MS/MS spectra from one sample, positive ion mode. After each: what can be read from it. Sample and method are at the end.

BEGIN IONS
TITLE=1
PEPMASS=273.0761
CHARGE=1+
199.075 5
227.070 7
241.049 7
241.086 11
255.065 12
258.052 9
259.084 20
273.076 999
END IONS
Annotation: Ion formula probably C15H13O5+. Eluted at 193 s.
Assigned peaks: 199.075: C13H11O2+ loss of C2H2O3 | 227.070: C14H11O3+ loss of CH2O2 | 241.049: C14H9O4+ loss of CH4O | 255.065: C15H11O4+ loss of H2O | 258.052: C14H10O5+• | 273.076: C15H13O5+ (precursor)
Ranked candidates for C15H12O5 [M+H]+: alternariol monomethyl ether, COc1cc(O)c2c(=O)oc3cc(O)cc(C)c3c2c1, p=21% | Rubrofusarin, COc1cc(O)c2c(O)c3c(=O)cc(C)oc3cc2c1, p=7% | something else, p=72%

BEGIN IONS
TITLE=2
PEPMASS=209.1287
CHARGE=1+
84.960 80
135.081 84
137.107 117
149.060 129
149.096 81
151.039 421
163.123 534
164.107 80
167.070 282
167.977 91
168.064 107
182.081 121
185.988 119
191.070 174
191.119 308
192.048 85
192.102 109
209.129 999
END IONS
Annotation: Composition C11H17N2O2+; not identified further. This scan alone may not settle the call. Eluted at 195 s.

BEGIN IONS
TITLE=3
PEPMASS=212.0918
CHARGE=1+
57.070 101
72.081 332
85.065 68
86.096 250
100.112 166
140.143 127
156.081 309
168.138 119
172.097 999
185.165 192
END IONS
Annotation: Ion formula probably C10H14NO4+. Eluted at 196 s.
Assigned peaks: 57.070: C4H9+ loss of C6H5NO4 | 72.081: C4H10N+ loss of C6H4O4 | 85.065: C5H9O+ loss of C5H5NO3

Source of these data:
MS platform: Q Exactive
Sample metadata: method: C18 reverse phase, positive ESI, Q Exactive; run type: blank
Data set: Chemical and Genetic Fungal Diversity
